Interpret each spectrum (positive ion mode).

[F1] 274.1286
{"peak_list": [[83.0493,6.0,"C5H7O+ (loss of C7H13NO5)"],[84.9601,6.2],[111.0443,13.7,"C6H7O2+ (loss of C6H13NO4)"],[127.0628,9.1],[128.0708,39.3,"C6H10NO2+ (loss of C6H10O4)"],[129.0544,8.7,"C6H9O3+ (loss of C6H11NO3)"],[144.0655,7.8,"C6H10NO3+ (loss of C6H10O3)"],[145.0732,8.2],[146.0812,16.9,"C6H12NO3+ (loss of C6H8O3)"],[158.9277,13.7],[176.9387,7.5],[178.0868,8.3,"C10H12NO2+ (loss of C2H8O4)"],[192.1019,19.8,"C11H14NO2+ (loss of CH6O4)"],[204.9327,8.0],[210.1124,68.3,"C11H16NO3+ (loss of CH2O2 + H2O)"],[214.9166,7.9],[220.0969,16.1,"C12H14NO3+ (loss of 3 H2O)"],[232.9281,54.6],[238.1077,57.7,"C12H16NO4+ (loss of 2 H2O)"],[250.9387,42.8],[256.1184,46.9,"C12H18NO5+ (loss of H2O)"],[274.1283,100.0,"C12H20NO6+ (precursor)"]]}
Annotation: C12H20NO6+; most likely C12H19NO6 as [M+H]+. No structure assigned. Retention time: 234 s.

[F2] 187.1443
{"peak_list": [[86.0966,58.2,"C5H12N+ (loss of C4H7NO2)"],[88.0217,17.8],[116.9519,8.4],[117.9596,2.4],[118.9677,4.2],[128.1070,83.8,"C7H14NO+ (loss of C2H5NO)"],[134.9621,4.5],[145.1336,100.0,"C7H17N2O+ (loss of C2H2O)"],[146.9613,2.2],[163.9400,4.6],[187.1441,29.9,"C9H19N2O2+ (precursor)"]]}
Annotation: Ion formula probably C9H19N2O2+. This spectrum alone may not be enough to confirm it. Retention time: 239 s.

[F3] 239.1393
{"peak_list": [[108.0535,0.8],[110.0840,1.5],[111.0916,22.1,"C6H11N2+ (loss of C6H8O3)"],[151.0862,1.0,"C8H11N2O+ (loss of C4H8O2)"],[169.0970,2.2,"C8H13N2O2+ (loss of C4H6O)"],[239.1392,100.0,"C12H19N2O3+ (precursor)"]]}
Annotation: Ion formula probably C12H19N2O3+. Retention time: 240 s.

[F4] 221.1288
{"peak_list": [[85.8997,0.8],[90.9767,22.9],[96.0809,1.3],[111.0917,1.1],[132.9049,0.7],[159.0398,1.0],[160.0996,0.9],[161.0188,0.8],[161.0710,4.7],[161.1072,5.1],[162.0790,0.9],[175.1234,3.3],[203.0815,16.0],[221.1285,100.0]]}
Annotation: Ion formula probably C12H17N2O2+. This ion alone may not settle the call. Retention time: 240 s.

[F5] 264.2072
{"peak_list": [[86.0966,29.3,"C5H12N+ (loss of C10H14N2O)"],[128.1070,24.9,"C7H14NO+ (loss of C8H12N2)"],[130.1085,1.6],[137.1071,9.9,"C8H13N2+ (loss of C7H13NO)"],[187.0751,2.1],[246.1426,1.9],[264.2070,100.0,"C15H26N3O+ (precursor)"]]}
Annotation: C15H26N3O+; most likely C15H25N3O as [M+H]+. No structure assigned. Retention time: 254 s.

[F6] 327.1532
{"peak_list": [[223.1257,2.8],[295.1266,58.2,"C12H20N2NaO5+ (loss of CH4O)"],[309.1442,13.3],[327.1527,100.0,"C13H24N2NaO6+ (precursor)"]]}
Annotation: Ion formula probably C13H24N2NaO6+. This ion alone may not settle the call. Retention time: 268 s.

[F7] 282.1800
{"peak_list": [[86.0964,3.5,"C5H12N+ (loss of C9H12N2O3)"],[102.9839,1.5],[107.1468,1.6],[128.1071,11.8,"C7H14NO+ (loss of C7H10N2O2)"],[134.1402,1.5],[137.0710,2.7,"C7H9N2O+ (loss of C7H15NO2)"],[163.1231,24.2,"C10H15N2+ (loss of C4H9NO3)"],[170.9497,1.6],[210.7654,1.5],[222.1601,6.8,"C12H20N3O+ (loss of C2H4O2)"],[236.1271,1.9],[264.1706,48.3,"C14H22N3O2+ (loss of H2O)"],[282.1812,100.0,"C14H24N3O3+ (precursor)"]]}
Annotation: Ion formula probably C14H24N3O3+. Retention time: 282 s.

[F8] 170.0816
{"peak_list": [[82.0653,0.9,"C5H8N+ (loss of C3H4O3)"],[83.0496,0.9,"C5H7O+ (loss of C3H5NO2)"],[88.9685,1.6],[93.0573,0.7],[96.0448,1.0,"C5H6NO+ (loss of C3H6O2)"],[110.0600,13.2,"C6H8NO+ (loss of C2H4O2)"],[111.0443,5.4,"C6H7O2+ (loss of C2H5NO)"],[111.0679,0.9],[124.0760,1.1,"C7H10NO+ (loss of CH2O2)"],[128.0708,9.9,"C6H10NO2+ (loss of C2H2O)"],[128.9509,14.2],[128.9717,1.3],[129.0546,1.0,"C6H9O3+ (loss of C2H3N)"],[146.9617,13.5],[146.9821,3.4],[152.0707,13.6,"C8H10NO2+ (loss of H2O)"],[170.0815,100.0,"C8H12NO3+ (precursor)"]]}
Annotation: Composition C8H12NO3+; not identified further. Retention time: 287 s.

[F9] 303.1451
{"peak_list": [[127.0423,0.9],[136.9117,0.9],[155.0813,1.2],[215.1294,8.0,"C12H15N4+ (loss of C3H4O3)"],[241.1443,1.3],[243.1241,24.8,"C13H15N4O+ (loss of C2H4O2)"],[257.1387,9.8,"C14H17N4O+ (loss of CH2O2)"],[262.1262,1.0],[275.1497,13.0,"C14H19N4O2+ (loss of CO)"],[285.1342,37.5,"C15H17N4O2+ (loss of H2O)"],[303.1447,100.0,"C15H19N4O3+ (precursor)"]]}
Annotation: C15H19N4O3+; most likely C15H18N4O3 as [M+H]+. No structure assigned. Retention time: 304 s.

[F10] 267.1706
{"peak_list": [[99.0440,25.2,"C5H7O2+ (loss of C9H16N2O)"],[109.0760,8.6,"C6H9N2+ (loss of C8H14O3)"],[122.0962,2.2],[123.0914,4.7,"C7H11N2+ (loss of C7H12O3)"],[136.1121,7.9,"C9H14N+ (loss of C5H9NO3)"],[137.1080,3.0,"C8H13N2+ (loss of C6H10O3)"],[149.1077,2.8,"C9H13N2+ (loss of C5H10O3)"],[151.0866,24.7,"C8H11N2O+ (loss of C6H12O2)"],[162.0915,10.4,"C10H12NO+ (loss of C4H11NO2)"],[169.0973,15.6,"C8H13N2O2+ (loss of C6H10O)"],[177.1023,32.6,"C10H13N2O+ (loss of C4H10O2)"],[180.1019,36.9,"C10H14NO2+ (loss of C4H9NO)"],[181.0971,8.9,"C9H13N2O2+ (loss of C5H10O)"],[194.1414,2.5],[195.1128,69.9,"C10H15N2O2+ (loss of C4H8O)"],[196.1208,27.1,"C10H16N2O2+•"],[207.1136,2.3],[209.0781,3.5],[220.9062,3.1],[222.7740,2.1],[249.1238,4.0],[267.1702,100.0,"C14H23N2O3+ (precursor)"]]}
Annotation: Ion formula probably C14H23N2O3+. Retention time: 308 s.

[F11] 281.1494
{"peak_list": [[111.0918,4.1,"C6H11N2+ (loss of C8H10O4)"],[171.0629,27.5],[221.1286,34.4,"C12H17N2O2+ (loss of C2H4O2)"],[239.1391,84.9,"C12H19N2O3+ (loss of C2H2O)"],[281.1494,100.0,"C14H21N2O4+ (precursor)"]]}
Annotation: Ion formula probably C14H21N2O4+. A better scan would help confirm this. Retention time: 339 s.

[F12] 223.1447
{"peak_list": [[99.0441,37.3,"C5H7O2+ (loss of C7H12N2)"],[125.1074,100.0,"C7H13N2+ (loss of C5H6O2)"],[159.0443,6.3],[223.1443,84.4,"C12H19N2O2+ (precursor)"]]}
Annotation: Ion formula probably C12H19N2O2+. Retention time: 352 s.

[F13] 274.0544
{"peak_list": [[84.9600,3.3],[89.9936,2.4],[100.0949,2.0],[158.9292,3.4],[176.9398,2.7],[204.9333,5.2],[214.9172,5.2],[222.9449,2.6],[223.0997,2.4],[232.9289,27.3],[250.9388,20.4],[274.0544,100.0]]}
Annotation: Reads as inorganic or metal-containing ion. Retention time: 372 s.

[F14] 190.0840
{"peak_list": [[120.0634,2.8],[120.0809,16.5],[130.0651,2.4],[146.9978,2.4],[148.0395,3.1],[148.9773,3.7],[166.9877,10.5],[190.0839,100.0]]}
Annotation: Small ions: 120.0809 C8H10N+. Possible markers: 120.0809 (phenylalanine immonium). Retention time: 389 s.

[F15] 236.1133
{"peak_list": [[148.1123,11.5],[149.1157,40.8],[159.0654,100.0,"C7H11O4+ (loss of C2H7NO2)"],[175.1244,2.4],[176.1091,2.3],[176.1268,11.5],[177.1111,7.9]]}
Annotation: [M+NH4]+ of C9H14O6; best candidate, uncertain: triacetin, CC(=O)OCC(COC(C)=O)OC(C)=O. Retention time: 414 s.
Ranked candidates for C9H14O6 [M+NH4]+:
triacetin, CC(=O)OCC(COC(C)=O)OC(C)=O: 56%
not listed: 44%

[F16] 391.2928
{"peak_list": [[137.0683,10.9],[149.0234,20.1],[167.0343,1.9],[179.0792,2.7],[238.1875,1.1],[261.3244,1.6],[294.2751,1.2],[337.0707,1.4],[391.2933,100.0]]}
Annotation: Composition C21H40N2NaO3+; not identified further. Retention time: 1007 s.

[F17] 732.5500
{"peak_list": [[78.0838,3.4],[81.0702,15.1,"C6H9+"],[83.0860,5.1,"C6H11+"],[85.1014,4.5,"C6H13+"],[95.0857,15.9,"C7H11+"],[103.9930,3.8],[108.0554,3.7],[109.1020,6.8,"C8H13+"],[116.9433,3.7],[134.1437,3.7],[156.9614,3.5],[285.3055,4.0],[398.3574,4.2],[408.4876,3.8],[473.5689,4.7],[573.9573,4.7],[591.5346,100.0,"C38H71O4+ (loss of C2H8NO4P)"],[646.3787,4.2],[695.9189,4.5]]}
Annotation: Ion formula probably C40H79NO8P+. A better scan would help confirm this. Retention time: 1020 s.

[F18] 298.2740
{"peak_list": [[79.0546,3.1,"C6H7+"],[81.0702,14.2,"C6H9+"],[83.0858,16.7,"C6H11+"],[93.0699,3.7,"C7H9+"],[95.0856,17.0,"C7H11+"],[97.0649,2.5,"C6H9O+"],[97.1012,15.1,"C7H13+"],[101.0062,2.3],[107.0855,4.4,"C8H11+ (loss of C10H25NO2)"],[109.1013,4.4,"C8H13+ (loss of C10H23NO2)"],[111.0803,2.5,"C7H11O+ (loss of C11H25NO)"],[111.1167,2.6,"C8H15+ (loss of C10H21NO2)"],[121.1016,16.2,"C9H13+ (loss of C9H23NO2)"],[123.1168,2.9,"C9H15+ (loss of C9H21NO2)"],[135.1168,10.8,"C10H15+ (loss of C8H21NO2)"],[149.1326,3.3,"C11H17+ (loss of C7H19NO2)"],[219.2117,2.9,"C16H27+ (loss of C2H9NO2)"],[263.2373,2.6,"C18H31O+ (loss of H2O + NH3)"],[280.2644,17.5,"C18H34NO+ (loss of H2O)"],[280.2903,2.6],[281.2474,46.0,"C18H33O2+ (loss of NH3)"],[298.2739,100.0,"C18H36NO2+ (precursor)"]]}
Annotation: A weak lead: NAE 16:1, C18H35NO2, [M+H]+. Retention time: 1029 s.

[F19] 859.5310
{"peak_list": [[79.0543,5.7,"C6H7+"],[81.0701,43.3,"C6H9+"],[93.0699,6.0,"C7H9+"],[95.0856,27.0,"C7H11+"],[107.0856,5.7,"C8H11+"],[109.1011,5.5,"C8H13+"],[123.1167,4.5,"C9H15+"],[135.1173,5.7,"C10H15+"],[183.0222,4.2],[389.3840,4.7],[483.7422,4.7],[495.8468,4.1],[599.5046,100.0,"C39H67O4+"]]}
Annotation: C45H80O13P+; most likely C45H79O13P as [M+H]+. No structure assigned. Retention time: 1033 s.

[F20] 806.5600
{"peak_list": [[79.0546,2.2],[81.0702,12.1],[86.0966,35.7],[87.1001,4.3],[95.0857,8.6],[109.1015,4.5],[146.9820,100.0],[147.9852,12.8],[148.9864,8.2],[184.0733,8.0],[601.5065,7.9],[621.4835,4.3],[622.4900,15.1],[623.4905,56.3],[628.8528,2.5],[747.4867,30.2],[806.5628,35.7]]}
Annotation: Likely the lipid PC 36:4 (C44H80NO8P, [M+Na]+). The selected precursor is its M+2 isotope peak. Retention time: 1034 s.

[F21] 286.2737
{"peak_list": [[81.0699,9.4,"C6H9+"],[83.0857,2.4],[85.1013,15.3,"C6H13+"],[95.0854,17.9,"C7H11+ (loss of C10H25NO2)"],[97.1012,2.9],[109.1013,11.0,"C8H13+ (loss of C9H23NO2)"],[123.1169,2.2],[225.2213,4.0,"C15H29O+ (loss of C2H7NO)"],[268.2630,27.7,"C17H34NO+ (loss of H2O)"],[269.2473,98.6,"C17H33O2+ (loss of NH3)"],[286.2739,100.0,"C17H36NO2+ (precursor)"]]}
Annotation: [M+H]+ of C17H35NO2; probably Pentadecanoyl Ethanolamide, CCCCCCCCCCCCCCC(=O)NCCO or a near isomer. Likely class: Organonitrogen compounds. Retention time: 1043 s.
Ranked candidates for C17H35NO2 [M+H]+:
Pentadecanoyl Ethanolamide, CCCCCCCCCCCCCCC(=O)NCCO: 13%
not listed: 87%

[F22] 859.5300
{"peak_list": [[79.0546,5.1,"C6H7+"],[79.9504,3.5],[81.0702,36.6,"C6H9+"],[90.9761,3.7],[93.0699,5.1,"C7H9+"],[95.0857,42.0,"C7H11+"],[97.0646,4.4,"C6H9O+"],[107.0858,5.7,"C8H11+"],[109.1012,9.2,"C8H13+"],[123.1169,4.6,"C9H15+"],[133.1010,6.1,"C10H13+"],[162.9106,4.5],[165.8334,3.9],[263.2371,4.4,"C18H31O+"],[283.0208,6.2,"C8H12O9P+"],[508.6112,4.7],[589.7051,4.7],[599.5023,100.0,"C39H67O4+"]]}
Annotation: C45H80O13P+; most likely C45H79O13P as [M+H]+. No structure assigned. Retention time: 1056 s.

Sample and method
Source: Serratia plymuthica
Instrument: Q-Exactive
Preparation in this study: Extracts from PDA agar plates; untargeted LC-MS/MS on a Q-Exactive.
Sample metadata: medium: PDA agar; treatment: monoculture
Study: Fusarium - Serratia Interaction
Keywords: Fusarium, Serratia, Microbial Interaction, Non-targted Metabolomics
